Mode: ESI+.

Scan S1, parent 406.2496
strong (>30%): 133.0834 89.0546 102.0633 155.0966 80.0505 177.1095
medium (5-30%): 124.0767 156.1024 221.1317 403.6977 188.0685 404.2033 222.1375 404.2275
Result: Fragments with one fitting formula: 124.0767 C7H10NO+, 80.0505 C5H6N+. It comes off at 169 s.

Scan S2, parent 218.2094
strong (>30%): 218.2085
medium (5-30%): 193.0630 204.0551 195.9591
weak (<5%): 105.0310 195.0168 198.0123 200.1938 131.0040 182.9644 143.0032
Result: Ion formula probably C12H28NO2+. A better scan would help confirm this. It comes off at 173 s.

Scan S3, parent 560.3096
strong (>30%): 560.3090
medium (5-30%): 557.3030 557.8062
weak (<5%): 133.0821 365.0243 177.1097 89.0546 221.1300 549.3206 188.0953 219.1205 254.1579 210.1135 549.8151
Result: Ion formula probably C27H46NO11+. A better scan would help confirm this. It comes off at 177 s.

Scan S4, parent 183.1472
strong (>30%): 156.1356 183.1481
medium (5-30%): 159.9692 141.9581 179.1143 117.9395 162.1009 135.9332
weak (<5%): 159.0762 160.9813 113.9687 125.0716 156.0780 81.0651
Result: Ion formula C10H19N2O+; adduct and structure open. A better scan would help confirm this. Much of the strong signal is not assigned to this ion. It comes off at 178 s.

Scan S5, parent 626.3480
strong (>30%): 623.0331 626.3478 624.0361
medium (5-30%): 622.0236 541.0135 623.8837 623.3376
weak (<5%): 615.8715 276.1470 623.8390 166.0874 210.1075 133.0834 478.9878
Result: Ion formula probably C32H52NO11+. A better scan would help confirm this. Much of the strong signal is not assigned to this ion. It comes off at 181 s.

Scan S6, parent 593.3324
strong (>30%): 593.3331 [C33H45N4O6+ precursor] 591.3176 343.1646 344.1703
medium (5-30%): 470.2649 468.2484 345.1758 469.2560 [C28H37O6+]
weak (<5%): 467.2418 [C28H35O6+] 285.1588 [C17H21N2O2+] 466.2344 471.2658 346.1801 211.1231
Result: C33H45N4O6+; most likely C33H44N4O6 as [M+H]+. No structure assigned. Likely class: Tetrapyrroles and derivatives. It comes off at 183 s.
Possible structures for C33H44N4O6 [M+H]+ (probability): CCC1=C(C)C(=O)NC1CC1=NC(=Cc2[nH]c(CC3NC(=O)C(CC)C3C)c(C)c2CCC(=O)O)C(CCC(=O)O)=C1C (in silico): 12%; CCC=C(C)C(Cc1[nH]c(C=C2N=C(CC3NC(=O)C(C)=C3CC)C(C)=C2CCC(=O)O)c(CCC(=O)O)c1C)NC=O: 4%; not listed: 84%

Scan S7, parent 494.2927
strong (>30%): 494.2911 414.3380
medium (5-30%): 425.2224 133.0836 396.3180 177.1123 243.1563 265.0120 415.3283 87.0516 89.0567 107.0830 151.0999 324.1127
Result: Ion formula probably C27H44NO5S+. A better scan would help confirm this. It comes off at 187 s.

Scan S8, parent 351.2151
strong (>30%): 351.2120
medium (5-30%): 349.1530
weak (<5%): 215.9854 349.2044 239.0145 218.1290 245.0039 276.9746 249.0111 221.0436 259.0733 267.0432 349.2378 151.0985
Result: Ion formula probably C18H32NaO5+. A better scan would help confirm this. It comes off at 192 s.

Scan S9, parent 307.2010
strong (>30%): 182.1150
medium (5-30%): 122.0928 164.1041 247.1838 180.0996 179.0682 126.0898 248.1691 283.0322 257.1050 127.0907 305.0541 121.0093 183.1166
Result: Candidate ion formulas, none certain: C17H27N2O3+, score 0.19. It comes off at 193 s.

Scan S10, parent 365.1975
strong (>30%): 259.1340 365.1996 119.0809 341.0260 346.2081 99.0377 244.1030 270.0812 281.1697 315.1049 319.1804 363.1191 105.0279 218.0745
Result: Ion formula probably C20H29O6+. A better scan would help confirm this. It comes off at 194 s.

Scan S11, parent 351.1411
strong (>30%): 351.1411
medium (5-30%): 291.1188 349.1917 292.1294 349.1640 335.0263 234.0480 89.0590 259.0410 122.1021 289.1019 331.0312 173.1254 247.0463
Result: Ion formula probably C16H24NaO7+. It comes off at 194 s.

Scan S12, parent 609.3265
strong (>30%): 303.1709 180.1005 [C10H14NO2+]
medium (5-30%): 609.3199 [C33H45N4O7+ precursor] 485.2394 484.2495 [C31H34NO4+] 267.0529 572.9763 269.1838 [C14H25N2O3+] 305.1800 [C12H25N4O5+] 287.1340 [C11H19N4O5+] 89.0559 304.1743 425.0768 459.1798
Result: C33H45N4O7+; most likely C33H44N4O7 as [M+H]+. No structure assigned. Likely class: Tetrapyrroles and derivatives. A better scan would help confirm this. It comes off at 196 s.
Possible structures for C33H44N4O7 [M+H]+ (probability): CCC1=C(C)C(Cc2[nH]c(Cc3[nH]c(CC4NC(=O)C(C)=C4CCO)c(C)c3CCC(=O)O)c(CCC(=O)O)c2C)NC1=O: 22%; CC=C1C(=O)NC(Cc2[nH]c(Cc3[nH]c(=CC4NC(=O)C(C)C4CC)c(=CO)c3CCC(=O)O)c(CCC(=O)O)c2C)C1C: 3%; CCC1C(=O)NC(Cc2[nH]c(Cc3[nH]c(C=C4NC(=O)C(C)C4CC)c(C)c3CCC(=O)O)c(CCC(=O)O)c2C)C1=CO: 3%; not listed: 72%

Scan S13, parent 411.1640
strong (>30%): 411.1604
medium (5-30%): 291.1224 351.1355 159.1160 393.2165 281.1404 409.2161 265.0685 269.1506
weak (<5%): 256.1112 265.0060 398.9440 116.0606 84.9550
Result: Ion formula probably C18H28NaO9+. A better scan would help confirm this. It comes off at 197 s.

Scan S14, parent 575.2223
strong (>30%): 337.1032
medium (5-30%): 261.1079 [C13H18NaO4+] 338.1079
weak (<5%): 339.1073 180.1008 262.1150 365.1329 437.5188 455.8827 337.0481 231.1291 283.0568 373.1218 367.1579
Result: Ion formula probably C31H36NaO9+. It comes off at 199 s.

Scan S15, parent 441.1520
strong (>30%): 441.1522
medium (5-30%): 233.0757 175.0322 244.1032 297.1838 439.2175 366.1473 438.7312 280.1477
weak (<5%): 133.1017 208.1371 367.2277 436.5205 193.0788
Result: Ion formula probably C22H26NaO8+. A better scan would help confirm this. It comes off at 200 s.

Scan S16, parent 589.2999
strong (>30%): 589.3031 [C33H41N4O6+ precursor] 464.2161 466.2290 [C26H32N3O5+] 465.2216 [C28H33O6+]
medium (5-30%): 467.2376 351.1352 587.0551 299.1368 166.0932 504.0215 261.0741 421.2452 505.7324 361.1977
Result: Ion formula probably C33H41N4O6+. A better scan would help confirm this. It comes off at 201 s.
Possible structures for C33H40N4O6 [M+H]+ (probability): C=CC1=C(C)C(CC2=NC(=Cc3[nH]c(CC4NC(=O)C(C)=C4CC)c(C)c3CCC(=O)O)C(CCC(=O)O)=C2C)NC1=O: 25%; CCC1=C(C)C(C=c2[nH]c(=Cc3[nH]c(CC4NC(=O)C(C)=C4CC)c(C)c3CCC(=O)O)c(CCC(=O)O)c2C)=NC1=O: 3%; not listed: 72%

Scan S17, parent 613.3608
strong (>30%): 305.1872 180.1008 [C10H14NO2+]
medium (5-30%): 613.3557 [C33H49N4O7+ precursor] 306.1879 307.2042 [C22H27O+] 120.0757 [C3H10N3O2+] 413.0956 547.0424 515.0759 138.0899 [C8H12NO+] 493.5790 595.3322 379.9896 610.3563
Result: Ion formula probably C33H49N4O7+. A better scan would help confirm this. It comes off at 201 s.

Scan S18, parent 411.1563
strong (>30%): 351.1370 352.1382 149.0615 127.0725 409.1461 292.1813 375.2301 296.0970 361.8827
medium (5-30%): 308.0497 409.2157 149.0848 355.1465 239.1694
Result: Neutral losses: C2H4O2 to 351.1370. It comes off at 202 s.

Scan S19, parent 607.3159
strong (>30%): 387.2080 607.3093 [C33H43N4O7+ precursor] 369.1948 [C25H25N2O+] 366.1417 [C20H20N3O4+]
medium (5-30%): 388.2138 365.1341 261.1077 [C10H17N2O6+] 333.1720 323.1081 295.0873 [C20H11N2O+] 269.1081 229.0692 370.2055 180.0956 [C5H14N3O4+]
Result: Ion formula probably C33H43N4O7+. A better scan would help confirm this. It comes off at 203 s.

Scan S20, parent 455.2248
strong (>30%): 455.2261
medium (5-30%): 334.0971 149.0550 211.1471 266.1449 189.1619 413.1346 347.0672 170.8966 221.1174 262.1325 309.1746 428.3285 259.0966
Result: Ion formula C21H36NaO9+; adduct and structure open. This ion alone may not settle the call. It comes off at 207 s.

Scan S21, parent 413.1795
strong (>30%): 149.0584 [C9H9O2+] 89.0584 [C4H9O2+] 235.1279
medium (5-30%): 203.0893 [C9H15O5+] 117.0666 247.1155 [C11H19O6+] 221.1448 411.1653 366.8470 371.1620 315.1303 348.1062 261.1086 [C15H17O4+] 253.0070
Result: C20H29O9+; most likely C20H28O9 as [M+H]+. No structure assigned. A better scan would help confirm this. It comes off at 207 s.

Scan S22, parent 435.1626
strong (>30%): 435.1628 [C20H28NaO9+ precursor]
medium (5-30%): 377.1575 227.1261 415.2297
weak (<5%): 235.1323 [C14H19O3+] 317.1354 245.1351 175.1063 189.1113 [C9H17O4+] 236.1340 397.2208 417.2375 246.1400 416.2334
Result: Ion formula probably C20H28NaO9+. A better scan would help confirm this. It comes off at 208 s.

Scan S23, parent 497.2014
strong (>30%): 497.1974 [C22H34NaO11+ precursor]
medium (5-30%): 259.0941 261.1107 437.1751 [C20H30NaO9+ (loss of C2H4O2)] 260.0972 377.1525 [C18H26NaO7+] 495.2372 337.1095 235.1282 [C12H20NaO3+] 149.0585 [C9H9O2+] 117.0690 [C9H9+] 261.0737 438.1745
weak (<5%): 373.9440
Result: Ion formula probably C22H34NaO11+. A better scan would help confirm this. It comes off at 208 s.

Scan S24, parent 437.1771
strong (>30%): 437.1785 [C20H30NaO9+ precursor] 435.1613
medium (5-30%): 377.1569 235.1279 [C12H20NaO3+] 317.1371 175.1069 [C10H16NaO+] 378.1636
weak (<5%): 295.1541 [C16H23O5+] 236.1323 133.1037 197.0706 377.2864 368.1472 257.1180
Result: Ion formula probably C20H30NaO9+. It comes off at 209 s.

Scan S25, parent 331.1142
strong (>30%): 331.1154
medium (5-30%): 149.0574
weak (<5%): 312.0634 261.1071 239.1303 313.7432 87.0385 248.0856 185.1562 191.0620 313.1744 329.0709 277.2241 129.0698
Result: Ion formula probably C18H19O6+. A better scan would help confirm this. It comes off at 210 s.

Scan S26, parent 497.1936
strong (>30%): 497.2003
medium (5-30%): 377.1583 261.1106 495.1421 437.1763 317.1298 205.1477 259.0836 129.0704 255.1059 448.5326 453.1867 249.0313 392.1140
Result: Ion formula probably C22H34NaO11+. A better scan would help confirm this. It comes off at 210 s.

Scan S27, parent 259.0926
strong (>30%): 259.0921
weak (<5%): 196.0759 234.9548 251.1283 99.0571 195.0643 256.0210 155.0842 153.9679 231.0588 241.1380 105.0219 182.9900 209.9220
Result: Ion formula probably C13H16NaO4+. A better scan would help confirm this. It comes off at 212 s.

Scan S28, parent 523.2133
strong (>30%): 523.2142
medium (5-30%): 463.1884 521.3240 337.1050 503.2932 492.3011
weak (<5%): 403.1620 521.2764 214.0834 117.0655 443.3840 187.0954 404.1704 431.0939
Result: Ion formula probably C24H36NaO11+. A better scan would help confirm this. It comes off at 214 s.

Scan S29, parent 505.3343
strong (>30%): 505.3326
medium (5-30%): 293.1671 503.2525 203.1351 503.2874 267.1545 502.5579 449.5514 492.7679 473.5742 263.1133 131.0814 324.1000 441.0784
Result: Ion formula probably C24H50NaO9+. This ion alone may not settle the call. It comes off at 214 s.

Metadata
Organism or sample type: Homo sapiens
Instrument: maXis
Sample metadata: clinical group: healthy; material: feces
Data set: DrugMetabolism
